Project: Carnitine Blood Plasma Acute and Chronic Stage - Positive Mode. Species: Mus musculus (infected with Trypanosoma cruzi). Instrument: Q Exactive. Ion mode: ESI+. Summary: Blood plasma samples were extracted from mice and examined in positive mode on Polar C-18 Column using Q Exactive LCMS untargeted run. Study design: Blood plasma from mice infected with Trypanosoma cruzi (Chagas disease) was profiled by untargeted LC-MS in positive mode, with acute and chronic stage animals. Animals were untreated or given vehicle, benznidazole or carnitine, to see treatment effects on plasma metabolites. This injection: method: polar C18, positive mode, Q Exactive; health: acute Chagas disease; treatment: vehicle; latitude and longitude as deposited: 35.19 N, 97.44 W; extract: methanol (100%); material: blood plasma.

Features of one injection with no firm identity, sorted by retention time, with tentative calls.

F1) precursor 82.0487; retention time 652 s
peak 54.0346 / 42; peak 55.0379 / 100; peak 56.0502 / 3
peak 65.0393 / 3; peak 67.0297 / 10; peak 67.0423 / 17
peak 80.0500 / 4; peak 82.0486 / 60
Precursor loses HCN to 55.0379. No formula scored well. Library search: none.

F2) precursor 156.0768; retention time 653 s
peak 55.0548 / 4; peak 56.0502 / 8 <C3H6N+>; peak 58.0659 / 12 <C3H8N+>
peak 59.0610 / 5 <C2H7N2+>; peak 68.0499 / 4 <C4H6N+>; peak 69.0453 / 68 <C3H5N2+>
peak 70.0657 / 11 <C4H8N+>; peak 72.0813 / 10 <C4H10N+>; peak 83.0606 / 4
peak 84.0812 / 5 <C5H10N+>; peak 85.0401 / 8 <C3H5N2O+>; peak 85.0765 / 7 <C4H9N2+>
peak 97.0764 / 14 <C5H9N2+>; peak 98.0478 / 39; peak 98.0968 / 20
peak 110.0715 / 100 <C5H8N3+>; peak 111.0920 / 11; peak 112.0868 / 9 <C5H10N3+>
peak 113.1076 / 6; peak 114.0665 / 10 <C4H8N3O+>; peak 114.1030 / 6
peak 115.1060 / 5; peak 124.0505 / 4; peak 138.1020 / 4
peak 139.0741 / 24 <C6H9N3O+•>; peak 139.1229 / 10; peak 141.0530 / 7
peak 156.0767 / 49 <C6H10N3O2+ (precursor)>
Ion C6H10N3O2+, likely [M+H]+ of C6H9N3O2; structure open. Confidence 0.85.
Chance of each structure for C6H9N3O2 [M+H]+: 13% histidine, NC(Cc1c[nH]cn1)C(=O)O; 7% 3-(1-Pyrazolyl)-alanine, NC(Cn1cccn1)C(=O)O; 7% 2-(pyrazol-1-ylamino)propanoic acid, CC(Nn1cccn1)C(=O)O; 73% something else

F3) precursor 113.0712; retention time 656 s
peak 54.0346 / 14 <C3H4N+>; peak 58.0658 / 2; peak 60.0451 / 4 <C2H6NO+>
peak 69.0341 / 3; peak 70.0657 / 13 <C4H8N+>; peak 72.0814 / 3
peak 83.0609 / 100 <C4H7N2+>; peak 95.0608 / 4 <C5H7N2+>; peak 96.0811 / 13
peak 113.0711 / 10 <C5H9N2O+ (precursor)>
Ion C5H9N2O+, likely [M+H]+ of C5H8N2O; structure open. Confidence 0.76.

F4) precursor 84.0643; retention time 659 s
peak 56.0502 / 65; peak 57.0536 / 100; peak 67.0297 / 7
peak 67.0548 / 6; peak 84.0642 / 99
Precursor loses HCN to 57.0536. No formula scored well. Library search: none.

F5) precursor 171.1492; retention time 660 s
peak 55.0550 / 19 <C4H7+>; peak 56.0501 / 2; peak 59.0609 / 3
peak 69.0705 / 4 <C5H9+>; peak 69.9012 / 4; peak 70.0656 / 3
peak 72.0450 / 84 <C3H6NO+>; peak 72.0813 / 4 <C4H10N+>; peak 83.0860 / 21 <C6H11+>
peak 84.0448 / 2; peak 85.0765 / 3; peak 89.0714 / 80 <C3H9N2O+>
peak 92.0498 / 3; peak 93.0529 / 2; peak 93.0580 / 4
peak 94.0610 / 3; peak 100.1125 / 9 <C6H14N+>; peak 110.0711 / 2
peak 111.0919 / 6 <C6H11N2+>; peak 113.1076 / 12 <C6H13N2+>; peak 125.0902 / 3
peak 154.1339 / 9; peak 171.1490 / 100 <C9H19N2O+ (precursor)>
Ion C9H19N2O+, likely [M+H]+ of C9H18N2O; structure open. Confidence 0.88.
Chance of each structure for C9H18N2O [M+H]+: 27% 3-Cyclohexyl-1,1-dimethylurea, CN(C)C(=O)NC1CCCCC1; 73% something else

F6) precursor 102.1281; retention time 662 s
peak 56.0502 / 8; peak 57.0341 / 1; peak 57.0707 / 2 <C4H9+>
peak 58.0658 / 19 <C3H8N+>; peak 59.0611 / 6; peak 59.0737 / 10
peak 60.0451 / 3; peak 60.0585 / 1; peak 60.0644 / 4
peak 72.0450 / 1; peak 72.0814 / 4 <C4H10N+>; peak 74.0606 / 2
peak 74.0970 / 20 <C4H12N+>; peak 84.0447 / 1; peak 84.0813 / 1
peak 85.0289 / 2; peak 87.0683 / 8; peak 102.1281 / 100 <C6H16N+ (precursor)>
[M+H]+ of C6H15N; best candidate, uncertain: Triethylamine, CCN(CC)CC. Confidence 0.57.
Chance of each structure for C6H15N [M+H]+: 57% Triethylamine, CCN(CC)CC; 4% N,N-dimethylbutylamine, CCCCN(C)C; 3% hexylamine, CCCCCCN; 36% something else

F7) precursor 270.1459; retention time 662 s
peak 56.0501 / 7 <C3H6N+>; peak 57.0706 / 11 <C4H9+>; peak 95.0612 / 8 <C5H7N2+>
peak 109.0763 / 7 <C6H9N2+>; peak 110.0720 / 12 <C5H8N3+>; peak 122.0709 / 10 <C6H8N3+>
peak 147.0664 / 17 <C7H7N4+>; peak 161.0815 / 10; peak 174.0744 / 9
peak 188.0924 / 17; peak 190.1076 / 10; peak 211.8258 / 7
peak 228.1245 / 9 <C12H14N5+>; peak 229.1199 / 38 <C11H13N6+>; peak 229.2354 / 35
peak 270.1458 / 100 <C13H16N7+ (precursor)>
Best ion formula, uncertain: C13H16N7+. This scan alone may not settle the call. Confidence 0.69.

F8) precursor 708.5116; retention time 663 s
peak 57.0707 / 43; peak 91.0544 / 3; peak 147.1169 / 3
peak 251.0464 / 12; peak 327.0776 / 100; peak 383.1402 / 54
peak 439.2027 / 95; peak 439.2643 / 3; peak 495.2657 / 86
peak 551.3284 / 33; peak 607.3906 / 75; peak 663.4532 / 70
By mass alone: 57.0707 C4H9+. Formula candidates: C44H71NO4P+ (score 0.13, explains 93%). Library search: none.

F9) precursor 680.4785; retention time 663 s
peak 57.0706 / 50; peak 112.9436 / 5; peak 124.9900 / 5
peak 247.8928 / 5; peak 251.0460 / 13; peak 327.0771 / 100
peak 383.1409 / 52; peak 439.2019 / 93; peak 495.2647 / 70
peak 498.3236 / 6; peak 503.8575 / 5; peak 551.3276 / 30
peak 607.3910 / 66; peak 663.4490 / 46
Best ion formula, uncertain: C42H67NO4P+. This scan alone may not settle the call.

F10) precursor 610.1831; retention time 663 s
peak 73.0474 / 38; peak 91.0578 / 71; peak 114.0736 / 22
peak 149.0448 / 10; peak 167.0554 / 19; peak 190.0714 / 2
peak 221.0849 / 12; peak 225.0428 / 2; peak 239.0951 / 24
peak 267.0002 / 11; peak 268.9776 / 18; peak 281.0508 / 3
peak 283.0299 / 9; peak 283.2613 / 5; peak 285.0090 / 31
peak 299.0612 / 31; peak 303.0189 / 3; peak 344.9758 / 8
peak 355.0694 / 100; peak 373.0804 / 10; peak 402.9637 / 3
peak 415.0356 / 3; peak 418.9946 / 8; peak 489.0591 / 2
Reads as siloxane background ion. Confidence 0.95.

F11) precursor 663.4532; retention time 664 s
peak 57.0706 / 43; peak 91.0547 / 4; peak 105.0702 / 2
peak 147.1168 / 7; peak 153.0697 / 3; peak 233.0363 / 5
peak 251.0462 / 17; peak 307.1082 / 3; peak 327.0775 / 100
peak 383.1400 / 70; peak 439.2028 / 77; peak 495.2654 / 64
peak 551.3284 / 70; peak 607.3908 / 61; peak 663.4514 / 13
Precursor loses C4H8 to 607.3908. By mass alone: 147.1168 C11H15+, 57.0706 C4H9+. Formula candidates: C44H59N2O3+ (score 0.11, explains 96%). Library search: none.

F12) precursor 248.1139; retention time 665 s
peak 54.0347 / 3; peak 68.0502 / 10 <C4H6N+>; peak 69.0452 / 3
peak 70.0658 / 2; peak 83.0610 / 3; peak 93.0452 / 5 <C5H5N2+>
peak 95.0608 / 31 <C5H7N2+>; peak 107.9675 / 3; peak 110.0713 / 10 <C5H8N3+>
peak 120.0558 / 13 <C6H6N3+>; peak 122.0714 / 5 <C6H8N3+>; peak 124.0872 / 15 <C6H10N3+>
peak 125.0906 / 9; peak 134.0715 / 4; peak 136.0875 / 3
peak 137.0822 / 80 <C6H9N4+>; peak 149.0816 / 3; peak 161.0822 / 100 <C8H9N4+>
peak 165.0773 / 12 <C7H9N4O+>; peak 179.0925 / 78 <C8H11N4O+>; peak 189.1147 / 3
peak 202.1089 / 17 <C10H12N5+>; peak 207.0871 / 22; peak 220.1190 / 22 <C10H14N5O+>
peak 225.0437 / 3
Best ion formula, uncertain: C11H14N5O2+. Confidence 0.61.

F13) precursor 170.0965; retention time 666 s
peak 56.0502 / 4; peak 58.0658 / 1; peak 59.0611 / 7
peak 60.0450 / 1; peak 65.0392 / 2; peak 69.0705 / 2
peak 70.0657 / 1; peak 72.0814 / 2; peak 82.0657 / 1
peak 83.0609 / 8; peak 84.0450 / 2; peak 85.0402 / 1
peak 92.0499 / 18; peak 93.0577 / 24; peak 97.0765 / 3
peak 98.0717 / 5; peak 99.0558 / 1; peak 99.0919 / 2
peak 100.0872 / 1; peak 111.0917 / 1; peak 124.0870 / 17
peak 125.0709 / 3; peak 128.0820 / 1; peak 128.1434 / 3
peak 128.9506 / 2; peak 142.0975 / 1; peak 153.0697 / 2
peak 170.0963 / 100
Composition C12H12N+; not identified further.

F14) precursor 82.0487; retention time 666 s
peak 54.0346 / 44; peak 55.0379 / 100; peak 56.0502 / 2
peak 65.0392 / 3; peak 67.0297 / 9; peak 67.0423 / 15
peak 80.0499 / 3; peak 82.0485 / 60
Precursor loses HCN to 55.0379. No formula scored well. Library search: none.

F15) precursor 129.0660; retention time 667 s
peak 55.0549 / 3; peak 56.0502 / 8 <C3H6N+>; peak 58.0658 / 6 <C3H8N+>
peak 59.0611 / 74 <C2H7N2+>; peak 60.0451 / 41 <C2H6NO+>; peak 69.0452 / 3
peak 69.0703 / 2; peak 70.0657 / 33 <C4H8N+>; peak 71.0691 / 28
peak 72.0814 / 2; peak 83.0609 / 28 <C4H7N2+>; peak 83.0858 / 3
peak 84.0449 / 18 <C4H6NO+>; peak 84.0811 / 2; peak 85.0764 / 3
peak 86.0605 / 6 <C4H8NO+>; peak 86.0969 / 7; peak 87.0558 / 7 <C3H7N2O+>
peak 87.0922 / 16; peak 88.0761 / 7; peak 96.0686 / 5
peak 101.0715 / 3; peak 111.0556 / 3; peak 111.0918 / 15
peak 112.0636 / 3; peak 112.0952 / 100; peak 129.0655 / 11 <C5H9N2O2+ (precursor)>
Composition C5H9N2O2+; not identified further. Confidence 0.99.

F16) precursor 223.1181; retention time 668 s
peak 56.0502 / 5; peak 59.0613 / 7; peak 70.0656 / 6
peak 73.0290 / 100 <C3H5O2+>; peak 83.0609 / 9; peak 89.0601 / 43 <C4H9O2+ (piece *CCOCCO)>
peak 93.0705 / 5 <C7H9+>; peak 95.0606 / 8; peak 97.0765 / 21
peak 109.0650 / 6 <C7H9O+>; peak 109.0764 / 7; peak 110.0434 / 5
peak 110.0717 / 11; peak 111.0919 / 9; peak 112.0871 / 24
peak 114.1026 / 7; peak 124.0873 / 7; peak 133.0860 / 10 <C6H13O3+ (piece *CCOCCOCCO)>
peak 136.0871 / 22; peak 137.0947 / 7; peak 138.1026 / 9
peak 139.0981 / 6; peak 140.9618 / 5; peak 149.0233 / 5
peak 177.1133 / 32 <C8H17O4+>; peak 195.1235 / 21 <C8H19O5+>; peak 206.1396 / 8
peak 223.1189 / 9 <C9H19O6+ (precursor)>
[M+H]+ of C9H18O6, probably 2-[2-[2-(2-hydroxyethoxy)ethoxy]ethoxy]ethyl formate, O=COCCOCCOCCOCCO. Confidence 0.75.
Chance of each structure for C9H18O6 [M+H]+: 75% 2-[2-[2-(2-hydroxyethoxy)ethoxy]ethoxy]ethyl formate, O=COCCOCCOCCOCCO; 25% something else

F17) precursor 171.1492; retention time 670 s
peak 55.0550 / 17 <C4H7+>; peak 59.0610 / 3; peak 69.0705 / 4
peak 70.0657 / 2; peak 72.0449 / 91 <C3H6NO+>; peak 72.0815 / 4 <C4H10N+>
peak 83.0860 / 24 <C6H11+>; peak 84.0447 / 3; peak 89.0714 / 83 <C3H9N2O+>
peak 92.0498 / 3; peak 93.0530 / 3; peak 93.0581 / 4
peak 94.0609 / 5; peak 100.1125 / 9 <C6H14N+>; peak 111.0918 / 5 <C6H11N2+>
peak 113.1075 / 9 <C6H13N2+>; peak 125.0902 / 3; peak 154.1337 / 10
peak 171.1490 / 100 <C9H19N2O+ (precursor)>
Ion C9H19N2O+, likely [M+H]+ of C9H18N2O; structure open. Confidence 0.88.
Chance of each structure for C9H18N2O [M+H]+: 27% 3-Cyclohexyl-1,1-dimethylurea, CN(C)C(=O)NC1CCCCC1; 73% something else

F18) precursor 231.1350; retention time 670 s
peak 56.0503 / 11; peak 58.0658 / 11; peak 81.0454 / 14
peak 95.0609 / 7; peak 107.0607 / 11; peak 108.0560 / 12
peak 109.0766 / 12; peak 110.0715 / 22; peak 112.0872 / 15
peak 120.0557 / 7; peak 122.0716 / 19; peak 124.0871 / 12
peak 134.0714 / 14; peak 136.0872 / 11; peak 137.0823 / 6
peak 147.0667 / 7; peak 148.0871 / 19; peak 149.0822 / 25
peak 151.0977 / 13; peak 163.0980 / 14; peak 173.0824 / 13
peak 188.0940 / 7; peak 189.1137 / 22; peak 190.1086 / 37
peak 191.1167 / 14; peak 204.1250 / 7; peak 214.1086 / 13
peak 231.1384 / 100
Precursor loses NH3 to 214.1086, HCN to 204.1250. Formula candidates: C11H15N6+ (score 0.77, explains 100%). Assuming C11H15N6+: assigned ions: 214.1086 C11H12N5+, 204.1250 C10H14N5+, 190.1086 C9H12N5+, 189.1137 C10H13N4+, 188.0940 C9H10N5+, 173.0824 C9H9N4+, 163.0980 C8H11N4+, 151.0977 C7H11N4+, 149.0822 C7H9N4+, 148.0871 C8H10N3+, 147.0667 C7H7N4+, 137.0823 C6H9N4+, 136.0872 C7H10N3+, 134.0714 C7H8N3+, 124.0871 C6H10N3+, 122.0716 C6H8N3+, 120.0557 C6H6N3+, 112.0872 C5H10N3+, 110.0715 C5H8N3+, 109.0766 C6H9N2+, 108.0560 C5H6N3+, 107.0607 C6H7N2+, 95.0609 C5H7N2+, 81.0454 C4H5N2+, 58.0658 C3H8N+, 56.0503 C3H6N+. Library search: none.

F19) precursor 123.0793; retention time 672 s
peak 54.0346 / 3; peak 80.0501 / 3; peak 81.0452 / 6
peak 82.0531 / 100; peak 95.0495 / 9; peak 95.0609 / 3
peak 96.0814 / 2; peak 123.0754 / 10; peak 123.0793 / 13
By mass alone: 95.0495 C6H7O+, 81.0452 C4H5N2+. No formula scored well. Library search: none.
